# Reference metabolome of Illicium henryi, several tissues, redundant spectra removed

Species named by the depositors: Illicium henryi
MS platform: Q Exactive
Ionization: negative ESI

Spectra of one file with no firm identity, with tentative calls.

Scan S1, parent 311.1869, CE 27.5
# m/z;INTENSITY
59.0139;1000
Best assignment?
Ion formula probably C17H27O5-.
Peaks:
- 59.0139 = C2H3O2-

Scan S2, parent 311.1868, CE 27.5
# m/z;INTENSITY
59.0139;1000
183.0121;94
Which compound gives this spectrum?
Ion formula probably C17H27O5-.
Peaks:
- 59.0139 = C2H3O2-

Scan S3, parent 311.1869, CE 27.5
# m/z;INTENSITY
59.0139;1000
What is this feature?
Ion formula probably C17H27O5-.
Peaks:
- 59.0139 = C2H3O2-

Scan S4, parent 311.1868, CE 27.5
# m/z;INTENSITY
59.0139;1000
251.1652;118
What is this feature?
Ion formula probably C17H27O5-.
Peaks:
- 251.1652 = C15H23O3- loss of C2H4O2
- 59.0139 = C2H3O2-

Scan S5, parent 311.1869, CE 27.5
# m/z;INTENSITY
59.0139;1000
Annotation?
Ion formula probably C17H27O5-.
Peaks:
- 59.0139 = C2H3O2-

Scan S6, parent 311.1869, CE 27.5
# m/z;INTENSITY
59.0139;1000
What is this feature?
Ion formula C17H27O5-; adduct and structure open.
Peaks:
- 59.0139 = C2H3O2-

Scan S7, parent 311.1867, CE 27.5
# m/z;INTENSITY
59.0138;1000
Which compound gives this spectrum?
Ion formula probably C17H27O5-.
Peaks:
- 59.0138 = C2H3O2-

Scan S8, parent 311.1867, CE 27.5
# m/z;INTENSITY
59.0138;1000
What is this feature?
Ion formula C17H27O5-; adduct and structure open.
Peaks:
- 59.0138 = C2H3O2-

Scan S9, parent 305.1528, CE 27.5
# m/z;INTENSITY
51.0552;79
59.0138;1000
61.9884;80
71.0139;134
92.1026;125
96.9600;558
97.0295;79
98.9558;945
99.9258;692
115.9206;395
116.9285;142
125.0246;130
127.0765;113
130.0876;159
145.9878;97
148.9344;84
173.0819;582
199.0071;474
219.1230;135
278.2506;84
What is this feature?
Small ions: 130.0876 C6H12NO2-, 127.0765 C7H11O2-, 125.0246 C6H5O3-, 97.0295 C5H5O2-, 71.0139 C3H3O2-, 59.0138 C2H3O2-. No formula scored well. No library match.

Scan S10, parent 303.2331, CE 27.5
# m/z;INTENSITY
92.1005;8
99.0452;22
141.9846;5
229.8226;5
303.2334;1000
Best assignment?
Ion formula probably C20H31O2-.
Peaks:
- 303.2334 = C20H31O2- precursor
- 99.0452 = C5H7O2-

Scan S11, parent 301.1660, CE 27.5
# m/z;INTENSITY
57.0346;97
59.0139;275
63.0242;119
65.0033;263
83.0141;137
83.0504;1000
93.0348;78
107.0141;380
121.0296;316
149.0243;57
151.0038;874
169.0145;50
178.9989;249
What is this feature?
Ion formula probably C15H25O6-.
Peaks:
- 149.0243 = C8H5O3-
- 121.0296 = C7H5O2-
- 93.0348 = C6H5O-
- 83.0504 = C5H7O-
- 83.0141 = C4H3O2-
- 65.0033 = C4HO-
- 63.0242 = C5H3-
- 59.0139 = C2H3O2-
- 57.0346 = C3H5O-

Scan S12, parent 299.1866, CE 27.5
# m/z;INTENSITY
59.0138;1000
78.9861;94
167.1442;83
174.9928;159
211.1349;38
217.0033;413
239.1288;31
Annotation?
Small ions: 167.1442 C11H19O-, 59.0138 C2H3O2-. No formula scored well. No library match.

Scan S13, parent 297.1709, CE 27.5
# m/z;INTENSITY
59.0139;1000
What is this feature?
Ion C16H25O5-, likely [M-H]- of C16H26O5; structure open.
Peaks:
- 59.0139 = C2H3O2-

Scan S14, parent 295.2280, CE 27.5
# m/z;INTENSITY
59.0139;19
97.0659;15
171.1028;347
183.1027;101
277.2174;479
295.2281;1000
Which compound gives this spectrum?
Likely the lipid FA 18:2;O (C18H32O3, [M-H]-).
Peaks:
- 295.2281 = C18H31O3- precursor
- 277.2174 = C18H29O2- loss of H2O
- 183.1027 = C10H15O3-
- 171.1028 = C9H15O3-

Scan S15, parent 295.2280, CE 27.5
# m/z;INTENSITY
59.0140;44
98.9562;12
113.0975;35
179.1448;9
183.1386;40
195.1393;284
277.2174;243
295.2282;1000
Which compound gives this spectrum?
Tentatively the lipid FA 18:2;O (C18H32O3, [M-H]-).
Peaks:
- 295.2282 = C18H31O3- precursor
- 277.2174 = C18H29O2- loss of H2O
- 195.1393 = C12H19O2-
- 183.1386 = C11H19O2-
- 113.0975 = C7H13O-
- 59.0140 = C2H3O2-

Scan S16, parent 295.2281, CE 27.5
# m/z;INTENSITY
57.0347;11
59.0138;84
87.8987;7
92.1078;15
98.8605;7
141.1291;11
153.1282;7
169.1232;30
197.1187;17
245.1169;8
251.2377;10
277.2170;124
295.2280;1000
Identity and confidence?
Tentatively the lipid FA 18:2;O (C18H32O3, [M-H]-).
Peaks:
- 295.2280 = C18H31O3- precursor
- 277.2170 = C18H29O2- loss of H2O
- 251.2377 = C17H31O- loss of CO2
- 197.1187 = C11H17O3- loss of C7H14
- 169.1232 = C10H17O2-
- 153.1282 = C10H17O-
- 141.1291 = C9H17O-
- 59.0138 = C2H3O2-
- 57.0347 = C3H5O-
